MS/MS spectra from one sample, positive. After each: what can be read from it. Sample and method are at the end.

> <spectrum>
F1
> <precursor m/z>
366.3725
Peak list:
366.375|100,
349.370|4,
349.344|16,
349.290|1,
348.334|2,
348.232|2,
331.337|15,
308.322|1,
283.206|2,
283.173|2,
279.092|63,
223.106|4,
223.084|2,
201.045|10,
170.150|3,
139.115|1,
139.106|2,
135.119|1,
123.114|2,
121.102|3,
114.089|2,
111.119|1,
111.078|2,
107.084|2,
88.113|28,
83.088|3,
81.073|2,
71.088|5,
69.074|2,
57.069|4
Precursor loses H2O + NH3 to 331.337. Small ions: 88.113 C5H14N+, 57.069 C4H9+. RT 325 s.

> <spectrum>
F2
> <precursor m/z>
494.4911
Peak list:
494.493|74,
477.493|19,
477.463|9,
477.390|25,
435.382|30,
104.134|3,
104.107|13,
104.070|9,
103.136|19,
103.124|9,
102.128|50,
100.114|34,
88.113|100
Small ions: 104.107 C5H14NO+, 104.070 C4H10NO2+, 102.128 C6H16N+, 88.113 C5H14N+. RT 335 s.

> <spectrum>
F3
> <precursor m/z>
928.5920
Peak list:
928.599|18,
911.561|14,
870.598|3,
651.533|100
Tentatively the lipid PI 40:6 (C49H83O13P, [M+NH4]+). RT 342 s.
Annotated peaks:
928.599: C49H87NO13P+ (precursor)
911.561: C49H84O13P+ loss of NH3

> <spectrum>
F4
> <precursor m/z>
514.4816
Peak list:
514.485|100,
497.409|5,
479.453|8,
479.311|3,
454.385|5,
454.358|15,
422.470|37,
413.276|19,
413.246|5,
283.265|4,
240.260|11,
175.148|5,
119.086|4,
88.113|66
Tentative composition C31H64NO4+. RT 331 s.
Annotated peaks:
514.485: C31H64NO4+ (precursor)
422.470: C29H60N+ loss of C2H4O4
283.265: C18H35O2+
175.148: C13H19+
119.086: C9H11+
88.113: C5H14N+

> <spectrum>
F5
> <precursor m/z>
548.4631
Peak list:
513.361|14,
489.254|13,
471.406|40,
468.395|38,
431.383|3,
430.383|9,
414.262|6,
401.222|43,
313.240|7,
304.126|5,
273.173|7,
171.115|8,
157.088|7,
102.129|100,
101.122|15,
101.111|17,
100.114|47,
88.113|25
Tentative composition C32H63NNaO4+. Another ion of the same compound would help confirm this. RT 328 s.
Annotated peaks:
102.129: C6H16N+
88.113: C5H14N+

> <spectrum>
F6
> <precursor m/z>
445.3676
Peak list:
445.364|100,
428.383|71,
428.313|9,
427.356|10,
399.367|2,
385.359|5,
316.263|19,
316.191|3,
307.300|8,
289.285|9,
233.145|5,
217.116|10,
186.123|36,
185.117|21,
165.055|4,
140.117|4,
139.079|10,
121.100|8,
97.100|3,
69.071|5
Tentative composition C29H49O3+. A better scan would help confirm this. RT 338 s.

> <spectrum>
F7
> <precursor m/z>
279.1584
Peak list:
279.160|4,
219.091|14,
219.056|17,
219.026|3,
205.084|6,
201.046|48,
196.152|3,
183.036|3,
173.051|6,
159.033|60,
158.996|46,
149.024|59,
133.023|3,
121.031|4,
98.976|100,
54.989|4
Reads as calcium adduct ion (CaC10H27N2O4+). RT 389 s.

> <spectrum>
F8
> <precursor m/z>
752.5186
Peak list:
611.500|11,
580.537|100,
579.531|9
Tentative composition C42H75NO8P+. RT 371 s.

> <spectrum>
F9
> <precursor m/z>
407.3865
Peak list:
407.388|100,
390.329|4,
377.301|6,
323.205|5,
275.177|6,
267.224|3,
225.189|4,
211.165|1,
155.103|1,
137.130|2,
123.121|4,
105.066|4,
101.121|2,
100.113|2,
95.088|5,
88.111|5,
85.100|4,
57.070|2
Tentative composition C27H51O2+. Another ion of the same compound would help confirm this. RT 340 s.

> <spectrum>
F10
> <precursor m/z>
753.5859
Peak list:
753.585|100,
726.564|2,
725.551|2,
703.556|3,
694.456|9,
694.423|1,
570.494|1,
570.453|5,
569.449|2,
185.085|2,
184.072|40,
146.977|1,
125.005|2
Likely formula C43H81N2O6P ([M+H]+, ion C43H82N2O6P+). RT 348 s.
Annotated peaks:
753.585: C43H82N2O6P+ (precursor)
703.556: C42H76N2O4P+ loss of CH6O2
184.072: C5H15NO4P+

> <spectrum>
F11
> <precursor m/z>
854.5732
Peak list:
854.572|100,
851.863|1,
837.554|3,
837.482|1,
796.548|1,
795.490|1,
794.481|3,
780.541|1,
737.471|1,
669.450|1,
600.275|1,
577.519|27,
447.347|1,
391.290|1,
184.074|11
Tentative composition C43H85NO13P+. RT 337 s.
Annotated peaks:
854.572: C43H85NO13P+ (precursor)
837.554: C43H82O13P+ loss of NH3
577.519: C37H69O4+
447.347: C28H47O4+
184.074: C5H15NO4P+

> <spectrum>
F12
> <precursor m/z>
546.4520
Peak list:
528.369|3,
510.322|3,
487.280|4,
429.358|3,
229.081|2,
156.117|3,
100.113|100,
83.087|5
Tentative composition C34H60NO4+. A better scan would help confirm this. RT 325 s.
Annotated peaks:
100.113: C6H14N+
83.087: C6H11+

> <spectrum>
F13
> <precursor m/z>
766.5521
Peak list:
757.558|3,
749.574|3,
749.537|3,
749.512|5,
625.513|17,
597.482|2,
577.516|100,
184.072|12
Likely formula C40H77O10P ([M+NH4]+, ion C40H81NO10P+). Likely class: Glycerophospholipids. A better scan would help confirm this. RT 346 s.
Annotated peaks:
625.513: C34H74O7P+
577.516: C37H69O4+
184.072: C5H15NO4P+

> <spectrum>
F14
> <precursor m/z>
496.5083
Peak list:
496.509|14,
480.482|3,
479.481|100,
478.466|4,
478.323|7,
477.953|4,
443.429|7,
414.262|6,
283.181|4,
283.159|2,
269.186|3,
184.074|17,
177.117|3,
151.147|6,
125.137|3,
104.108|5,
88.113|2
The ion is C32H66NO2+. A better scan would help confirm this. RT 343 s.
Annotated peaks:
496.509: C32H66NO2+ (precursor)
479.481: C32H63O2+ loss of NH3

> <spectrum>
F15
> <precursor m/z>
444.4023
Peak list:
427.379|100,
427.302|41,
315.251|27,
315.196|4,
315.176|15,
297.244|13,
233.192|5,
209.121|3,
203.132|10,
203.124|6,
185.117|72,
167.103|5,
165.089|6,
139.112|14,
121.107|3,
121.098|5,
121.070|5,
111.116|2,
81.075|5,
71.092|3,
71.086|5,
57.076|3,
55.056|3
Precursor loses NH3 to 427.379. Small ions: 71.086 C5H11+. RT 345 s.

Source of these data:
Source: Mus musculus
This injection: health: diabetic; material: plasma; genotype: db/db; enos background: +/+
Project: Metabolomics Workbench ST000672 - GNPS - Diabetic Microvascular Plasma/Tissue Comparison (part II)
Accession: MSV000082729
